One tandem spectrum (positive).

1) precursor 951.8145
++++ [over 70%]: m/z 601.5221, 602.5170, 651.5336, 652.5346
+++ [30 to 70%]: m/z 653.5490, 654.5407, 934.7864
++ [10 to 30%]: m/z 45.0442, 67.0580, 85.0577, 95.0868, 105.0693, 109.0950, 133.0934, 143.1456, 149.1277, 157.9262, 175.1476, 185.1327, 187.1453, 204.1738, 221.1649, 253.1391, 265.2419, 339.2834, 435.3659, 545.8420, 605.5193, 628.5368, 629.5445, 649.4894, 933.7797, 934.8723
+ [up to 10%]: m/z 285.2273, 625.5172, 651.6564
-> Neutral losses: NH3 to 934.7864. No formula scored well. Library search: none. Observed at 10.3 min.

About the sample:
Source: Rattus norvegicus
Study design: Rats were fed diets differing in starch type (control amylopectin starch, high-amylose resistant starch, whole grain waxy flour, whole grain high-amylose flour). Plasma metabolites, especially indoles and bile salts that gut microbiota may modify, were profiled by mass spectrometry.
Run details: material: plasma; group: pooled sample per diet group; treatment: whole grain waxy flour control; method: lipidomics CSH MS/MS positive
Dataset: Metabolomics Workbench ST000343 - GNPS - Modification of metabolites by gut microbiota in response to diet
Keywords: Metabolomics Workbench, ST000343, Case-Control (3 groups)
